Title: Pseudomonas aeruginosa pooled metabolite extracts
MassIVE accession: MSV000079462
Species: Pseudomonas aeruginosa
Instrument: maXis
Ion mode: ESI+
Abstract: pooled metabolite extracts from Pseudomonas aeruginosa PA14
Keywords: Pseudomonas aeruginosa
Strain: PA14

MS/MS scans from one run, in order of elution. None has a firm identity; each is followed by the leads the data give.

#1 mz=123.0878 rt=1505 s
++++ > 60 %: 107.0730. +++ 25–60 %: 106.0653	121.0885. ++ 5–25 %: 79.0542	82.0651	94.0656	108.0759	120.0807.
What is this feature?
Unknown.

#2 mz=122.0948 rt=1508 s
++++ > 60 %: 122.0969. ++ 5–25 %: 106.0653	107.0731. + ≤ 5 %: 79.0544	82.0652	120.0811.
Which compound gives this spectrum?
Ion C8H12N+, likely [M+H]+ of C8H11N; structure open. This scan alone may not settle the call.
Assigned peaks: 122.0969 C8H12N+ precursor; 107.0731 C7H9N+•; 106.0653 C7H8N+ (CH4 lost); 82.0652 C5H8N+ (C3H4 lost); 79.0544 C6H7+ (C2H5N lost)
Chance of each structure for C8H11N [M+H]+: 2,4,6-Trimethylpyridine, Cc1cc(C)nc(C)c1 (28%); other (72%)

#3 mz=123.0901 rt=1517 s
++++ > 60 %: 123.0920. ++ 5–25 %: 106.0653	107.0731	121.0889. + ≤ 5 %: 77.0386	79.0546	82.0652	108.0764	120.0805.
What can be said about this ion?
Ion C7H11N2+, likely [M+H]+ of C7H10N2; structure open.
Assigned peaks: 107.0731 C7H9N+•; 106.0653 C7H8N+ (NH3 lost); 82.0652 C5H8N+ (C2H3N lost); 79.0546 C6H7+ (CH4N2 lost); 77.0386 C6H5+ (CH6N2 lost)
Chance of each structure for C7H10N2 [M+H]+: (3-methylphenyl)hydrazine, Cc1cccc(NN)c1 (15%); (4-methylphenyl)hydrazine, Cc1ccc(NN)cc1 (5%); 1-methyl-1-phenylhydrazine, CN(N)c1ccccc1 (5%); other (75%)

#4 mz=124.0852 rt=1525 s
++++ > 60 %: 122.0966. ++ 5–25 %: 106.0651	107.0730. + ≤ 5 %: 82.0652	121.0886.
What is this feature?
Tentative composition C6H10N3+. This spectrum alone may not be enough to confirm it.

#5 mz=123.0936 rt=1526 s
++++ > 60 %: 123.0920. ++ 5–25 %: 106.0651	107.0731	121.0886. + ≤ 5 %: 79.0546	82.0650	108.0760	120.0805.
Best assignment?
Ion C7H11N2+, likely [M+H]+ of C7H10N2; structure open.
Assigned peaks: 107.0731 C7H9N+•; 106.0651 C7H8N+ (NH3 lost); 82.0650 C5H8N+ (C2H3N lost); 79.0546 C6H7+ (CH4N2 lost)

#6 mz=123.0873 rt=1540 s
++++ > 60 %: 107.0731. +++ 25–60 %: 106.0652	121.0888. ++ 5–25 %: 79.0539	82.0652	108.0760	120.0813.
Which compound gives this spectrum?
Not annotated.

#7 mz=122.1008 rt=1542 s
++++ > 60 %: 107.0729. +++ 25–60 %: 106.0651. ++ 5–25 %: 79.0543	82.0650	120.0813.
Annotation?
Unknown.

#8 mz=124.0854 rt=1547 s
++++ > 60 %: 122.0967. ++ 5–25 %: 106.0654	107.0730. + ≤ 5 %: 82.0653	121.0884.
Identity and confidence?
Tentative composition C6H10N3+. This spectrum alone may not be enough to confirm it.

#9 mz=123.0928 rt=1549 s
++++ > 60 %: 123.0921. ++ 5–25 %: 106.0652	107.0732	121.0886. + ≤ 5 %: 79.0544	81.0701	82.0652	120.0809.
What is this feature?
Ion C7H11N2+, likely [M+H]+ of C7H10N2; structure open.
Assigned peaks: 107.0732 C7H9N+•; 106.0652 C7H8N+ (NH3 lost); 82.0652 C5H8N+ (C2H3N lost); 81.0701 C6H9+ (CH2N2 lost); 79.0544 C6H7+ (CH4N2 lost)
Chance of each structure for C7H10N2 [M+H]+: (3-methylphenyl)hydrazine, Cc1cccc(NN)c1 (8%); (4-methylphenyl)hydrazine, Cc1ccc(NN)cc1 (5%); 1-methyl-1-phenylhydrazine, CN(N)c1ccccc1 (4%); other (83%)

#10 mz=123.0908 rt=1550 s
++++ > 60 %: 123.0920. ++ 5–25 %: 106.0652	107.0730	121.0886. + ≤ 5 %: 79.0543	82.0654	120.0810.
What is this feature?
Ion C7H11N2+, likely [M+H]+ of C7H10N2; structure open.
Assigned peaks: 107.0730 C7H9N+•; 106.0652 C7H8N+ (NH3 lost); 82.0654 C5H8N+ (C2H3N lost); 79.0543 C6H7+ (CH4N2 lost)
Chance of each structure for C7H10N2 [M+H]+: (3-methylphenyl)hydrazine, Cc1cccc(NN)c1 (15%); (4-methylphenyl)hydrazine, Cc1ccc(NN)cc1 (5%); 1-methyl-1-phenylhydrazine, CN(N)c1ccccc1 (5%); other (75%)

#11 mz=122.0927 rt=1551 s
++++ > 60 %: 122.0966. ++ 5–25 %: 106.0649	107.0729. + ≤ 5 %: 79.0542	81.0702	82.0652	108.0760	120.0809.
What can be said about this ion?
Unknown.

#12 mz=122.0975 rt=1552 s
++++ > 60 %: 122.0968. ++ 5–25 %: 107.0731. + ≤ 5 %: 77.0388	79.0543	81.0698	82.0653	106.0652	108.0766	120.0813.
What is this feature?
Ion C8H12N+, likely [M+H]+ of C8H11N; structure open.
Assigned peaks: 122.0968 C8H12N+ precursor; 107.0731 C7H9N+•; 106.0652 C7H8N+ (CH4 lost); 82.0653 C5H8N+ (C3H4 lost); 81.0698 C6H9+ (C2H3N lost); 79.0543 C6H7+ (C2H5N lost); 77.0388 C6H5+ (C2H7N lost)
Chance of each structure for C8H11N [M+H]+: 2,4,6-Trimethylpyridine, Cc1cc(C)nc(C)c1 (24%); 2,4-Dimethylaniline, Cc1ccc(N)c(C)c1 (7%); N,N-Dimethylaniline, CN(C)c1ccccc1 (4%); other (65%)

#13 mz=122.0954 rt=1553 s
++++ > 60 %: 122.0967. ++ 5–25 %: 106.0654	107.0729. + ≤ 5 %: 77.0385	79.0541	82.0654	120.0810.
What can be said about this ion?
[M+H]+ of C8H11N; a weak lead is N,N-Dimethylaniline, CN(C)c1ccccc1 or something close to it.
Assigned peaks: 122.0967 C8H12N+ precursor; 107.0729 C7H9N+•; 106.0654 C7H8N+ (CH4 lost); 82.0654 C5H8N+ (C3H4 lost); 79.0541 C6H7+ (C2H5N lost); 77.0385 C6H5+ (C2H7N lost)
Chance of each structure for C8H11N [M+H]+: N,N-Dimethylaniline, CN(C)c1ccccc1 (29%); 2,4,6-Trimethylpyridine, Cc1cc(C)nc(C)c1 (5%); other (66%)

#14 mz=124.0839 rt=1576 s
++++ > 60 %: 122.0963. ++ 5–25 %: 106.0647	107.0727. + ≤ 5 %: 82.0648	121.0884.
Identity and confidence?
Unknown.

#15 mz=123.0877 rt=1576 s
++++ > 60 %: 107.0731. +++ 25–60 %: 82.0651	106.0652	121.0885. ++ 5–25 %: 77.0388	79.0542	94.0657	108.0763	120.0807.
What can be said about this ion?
Not annotated.

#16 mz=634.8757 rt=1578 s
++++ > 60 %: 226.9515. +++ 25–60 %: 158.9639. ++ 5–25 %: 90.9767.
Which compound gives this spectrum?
Reads as inorganic or metal-containing ion.
